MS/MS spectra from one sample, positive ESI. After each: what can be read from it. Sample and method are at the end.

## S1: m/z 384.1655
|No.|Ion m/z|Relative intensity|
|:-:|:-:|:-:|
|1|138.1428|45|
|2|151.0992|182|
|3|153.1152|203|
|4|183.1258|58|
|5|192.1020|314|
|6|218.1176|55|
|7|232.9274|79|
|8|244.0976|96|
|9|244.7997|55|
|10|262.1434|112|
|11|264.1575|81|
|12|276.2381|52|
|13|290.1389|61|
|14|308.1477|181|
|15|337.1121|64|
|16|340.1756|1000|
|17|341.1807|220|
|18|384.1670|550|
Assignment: Losses from the precursor: CO2 to 340.1756. Formula candidates: C18H26NO8+ 0.38. Observed at 96 s.

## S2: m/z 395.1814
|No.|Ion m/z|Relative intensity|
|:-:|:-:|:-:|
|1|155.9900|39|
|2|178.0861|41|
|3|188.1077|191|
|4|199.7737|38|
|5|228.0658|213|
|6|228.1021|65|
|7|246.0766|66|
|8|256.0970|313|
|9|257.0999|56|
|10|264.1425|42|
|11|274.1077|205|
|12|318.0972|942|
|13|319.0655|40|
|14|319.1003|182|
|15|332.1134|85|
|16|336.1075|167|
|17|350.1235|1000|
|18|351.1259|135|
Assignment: Losses from the precursor: C2H7N to 350.1235, C3H9N to 336.1075. Observed at 95 s.

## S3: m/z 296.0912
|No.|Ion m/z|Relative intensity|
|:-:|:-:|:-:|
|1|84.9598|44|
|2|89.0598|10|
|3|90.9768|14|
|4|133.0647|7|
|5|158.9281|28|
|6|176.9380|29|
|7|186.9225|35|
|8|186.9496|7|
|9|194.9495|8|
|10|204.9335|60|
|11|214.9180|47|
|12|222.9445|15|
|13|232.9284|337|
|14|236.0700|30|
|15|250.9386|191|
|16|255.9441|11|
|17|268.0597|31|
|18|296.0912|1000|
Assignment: Reads as inorganic or metal-containing ion. Observed at 97 s.

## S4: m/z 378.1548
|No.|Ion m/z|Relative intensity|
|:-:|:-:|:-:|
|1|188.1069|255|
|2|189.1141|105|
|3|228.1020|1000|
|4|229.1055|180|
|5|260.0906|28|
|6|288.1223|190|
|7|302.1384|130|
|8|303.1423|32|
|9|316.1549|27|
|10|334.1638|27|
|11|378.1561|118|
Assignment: Formula candidates: C19H24NO7+ 0.76. Assuming C19H24NO7+: assigned ions: 302.1384 C17H20NO4+, 288.1223 C16H18NO4+, 228.1020 C14H14NO2+, 188.1069 C12H14NO+. Observed at 101 s.

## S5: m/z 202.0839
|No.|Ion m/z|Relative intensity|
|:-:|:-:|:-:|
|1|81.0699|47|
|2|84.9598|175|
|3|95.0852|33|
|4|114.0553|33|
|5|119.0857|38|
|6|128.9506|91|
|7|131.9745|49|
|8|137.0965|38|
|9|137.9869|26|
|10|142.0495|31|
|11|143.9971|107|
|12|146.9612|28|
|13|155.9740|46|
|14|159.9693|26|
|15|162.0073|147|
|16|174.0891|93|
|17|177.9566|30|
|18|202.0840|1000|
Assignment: The ion is C10H13NNaO2+. Another ion of the same compound would help confirm this. Observed at 103 s.

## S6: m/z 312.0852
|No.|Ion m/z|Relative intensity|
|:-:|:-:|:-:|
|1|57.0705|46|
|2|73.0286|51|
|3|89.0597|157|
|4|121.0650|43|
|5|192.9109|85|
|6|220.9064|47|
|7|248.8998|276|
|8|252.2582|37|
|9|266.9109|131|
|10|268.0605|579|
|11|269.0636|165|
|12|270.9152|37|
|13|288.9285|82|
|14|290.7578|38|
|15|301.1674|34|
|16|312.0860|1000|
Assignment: Small ions: 89.0597 C4H9O2+, 73.0286 C3H5O2+, 57.0705 C4H9+. Often a marker: 89.0597 (polyethylene glycol unit); isomers are possible. Observed at 100 s.

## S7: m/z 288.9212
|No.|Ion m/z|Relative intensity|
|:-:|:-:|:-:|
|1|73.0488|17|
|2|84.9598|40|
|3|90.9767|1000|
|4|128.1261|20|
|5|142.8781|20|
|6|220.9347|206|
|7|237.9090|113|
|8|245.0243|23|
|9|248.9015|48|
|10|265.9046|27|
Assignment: Reads as inorganic or metal-containing ion. Observed at 92 s.

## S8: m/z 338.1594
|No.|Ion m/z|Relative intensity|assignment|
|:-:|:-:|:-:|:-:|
|1|101.0598|30||
|2|160.1122|21||
|3|188.1070|73|C12H14NO+|
|4|189.1144|58||
|5|190.1224|35||
|6|206.1179|16||
|7|216.1021|192|C13H14NO2+|
|8|217.1052|30||
|9|220.1335|17||
|10|233.1046|27||
|11|234.1126|81|C13H16NO3+|
|12|234.1490|21||
|13|248.1280|59|C14H18NO3+ loss of C3H6O3|
|14|262.1436|1000|C15H20NO3+ loss of C2H4O3|
|15|263.1469|163||
|16|294.1694|212|C16H24NO4+ loss of CO2|
|17|295.1733|45||
|18|338.1595|210|C17H24NO6+ (precursor)|
Assignment: Tentative composition C17H24NO6+. Observed at 98 s.

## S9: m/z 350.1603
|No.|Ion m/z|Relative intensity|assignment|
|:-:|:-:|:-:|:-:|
|1|90.9768|439||
|2|149.0599|61|C9H9O2+|
|3|163.0992|302||
|4|188.1071|49|C12H14NO+|
|5|204.0480|45||
|6|204.0651|300|C11H10NO3+|
|7|216.1024|40|C13H14NO2+|
|8|228.1032|59|C14H14NO2+|
|9|244.0969|296|C14H14NO3+|
|10|272.0916|677|C15H14NO4+ loss of C3H10O2|
|11|273.0935|89||
|12|276.1223|43|C15H18NO4+ loss of C3H6O2|
|13|282.9058|53||
|14|286.1063|41|C16H16NO4+ loss of C2H8O2|
|15|304.1178|291|C16H18NO5+ loss of C2H6O|
|16|318.1334|303|C17H20NO5+ loss of CH4O|
|17|319.1373|46||
|18|350.1597|1000|C18H24NO6+ (precursor)|
Assignment: Ion C18H24NO6+, likely [M+H]+ of C18H23NO6; structure open. Observed at 97 s.
Chance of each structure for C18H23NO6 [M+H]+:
  CCOC(=O)C1(C#N)C(c2ccccc2)C(OC)(OC)C1(OC)OC: 0.29
  not listed: 0.71

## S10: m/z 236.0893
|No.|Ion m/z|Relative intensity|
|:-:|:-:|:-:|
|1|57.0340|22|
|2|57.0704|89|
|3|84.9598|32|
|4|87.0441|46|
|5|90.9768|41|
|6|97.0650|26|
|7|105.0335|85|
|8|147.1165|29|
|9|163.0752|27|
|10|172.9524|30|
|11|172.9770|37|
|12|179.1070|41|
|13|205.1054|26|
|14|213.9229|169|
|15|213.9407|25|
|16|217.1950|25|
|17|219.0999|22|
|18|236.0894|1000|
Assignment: The ion is C10H15NNaO4+. Another ion of the same compound would help confirm this. Observed at 96 s.

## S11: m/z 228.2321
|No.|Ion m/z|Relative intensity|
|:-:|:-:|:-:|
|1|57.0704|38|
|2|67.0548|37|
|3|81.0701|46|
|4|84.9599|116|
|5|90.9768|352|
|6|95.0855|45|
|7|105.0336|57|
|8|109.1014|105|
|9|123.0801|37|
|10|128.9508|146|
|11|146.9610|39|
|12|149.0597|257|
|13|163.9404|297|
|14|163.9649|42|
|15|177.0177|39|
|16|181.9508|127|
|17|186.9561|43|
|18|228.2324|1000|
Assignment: Tentative composition C14H30NO+. A better scan would help confirm this. Some main peaks are unassigned, so the spectrum may be mixed. Observed at 102 s.

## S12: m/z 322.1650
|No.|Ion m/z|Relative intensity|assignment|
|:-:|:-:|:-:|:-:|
|1|117.9325|37||
|2|125.8665|36||
|3|146.0959|39|C10H12N+|
|4|151.0760|42|C9H11O2+|
|5|172.9947|40||
|6|192.1019|627|C11H14NO2+|
|7|193.1048|47||
|8|200.1057|37|C13H14NO+|
|9|216.1021|68|C13H14NO2+|
|10|217.1103|79||
|11|218.1175|48|C13H16NO2+|
|12|234.8351|43||
|13|244.0970|196|C14H14NO3+ loss of C3H10O2|
|14|262.1089|44|C14H16NO4+ loss of C3H8O|
|15|272.1277|50|C16H18NO3+ loss of CH6O2|
|16|290.1386|313|C16H20NO4+ loss of CH4O|
|17|299.3749|42||
|18|322.1641|1000|C17H24NO5+ (precursor)|
Assignment: Tentative composition C17H24NO5+. Observed at 100 s.

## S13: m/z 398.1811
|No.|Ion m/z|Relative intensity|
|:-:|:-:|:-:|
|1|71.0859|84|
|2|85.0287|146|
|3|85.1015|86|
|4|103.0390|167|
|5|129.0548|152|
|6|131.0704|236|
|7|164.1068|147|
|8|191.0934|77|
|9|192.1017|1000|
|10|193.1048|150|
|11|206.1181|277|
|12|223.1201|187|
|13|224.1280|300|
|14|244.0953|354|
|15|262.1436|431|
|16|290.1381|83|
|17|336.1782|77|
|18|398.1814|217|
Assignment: Formula candidates: C19H28NO8+ 0.50. Top candidate: [M+NH4]+ of C19H24O8. Assuming C19H28NO8+: main product ions: 290.1381 C16H20NO4+, 262.1436 C15H20NO3+, 224.1280 C12H18NO3+, 206.1181 C12H16NO2+, 192.1017 C11H14NO2+, 164.1068 C10H14NO+, 131.0704 C6H11O3+, 129.0548 C6H9O3+, 103.0390 C4H7O3+, 85.1015 C6H13+, 85.0287 C4H5O2+, 71.0859 C5H11+. Observed at 99 s.

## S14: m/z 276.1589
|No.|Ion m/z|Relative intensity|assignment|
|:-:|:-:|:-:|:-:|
|1|84.9595|8||
|2|186.1269|9|C13H16N+ loss of C3H6O3|
|3|202.0862|6|C12H12NO2+ loss of C4H10O|
|4|203.1306|6||
|5|210.9505|9||
|6|235.1699|10||
|7|248.1039|8||
|8|248.1279|134|C14H18NO3+ loss of C2H4|
|9|249.1314|18||
|10|276.1591|1000|C16H22NO3+ (precursor)|
Assignment: Tentative composition C16H22NO3+. Observed at 102 s.

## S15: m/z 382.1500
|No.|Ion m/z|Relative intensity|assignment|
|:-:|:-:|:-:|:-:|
|1|121.0653|83|C8H9O+|
|2|138.0551|155|C7H8NO2+|
|3|151.0990|110||
|4|178.0872|20||
|5|189.0546|25||
|6|230.1173|41|C14H16NO2+|
|7|246.1128|55|C14H16NO3+|
|8|274.1076|123|C15H16NO4+|
|9|292.1179|292|C15H18NO5+ loss of C3H6O3|
|10|293.1215|45||
|11|300.0861|69|C16H14NO5+ loss of C2H10O3|
|12|318.0960|91|C16H16NO6+ loss of C2H8O2|
|13|336.1076|830|C16H18NO7+ loss of C2H6O|
|14|337.1110|183||
|15|346.1278|51|C18H20NO6+ loss of 2 H2O|
|16|364.1390|623|C18H22NO7+ loss of H2O|
|17|365.1422|102||
|18|382.1501|1000|C18H24NO8+ (precursor)|
Assignment: Ion C18H24NO8+, likely [M+H]+ of C18H23NO8; structure open. Observed at 92 s.

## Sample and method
Organism: Homo sapiens
MS platform: Q Exactive
Method: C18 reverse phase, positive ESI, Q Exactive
Extract: ethanol-water (9:1)
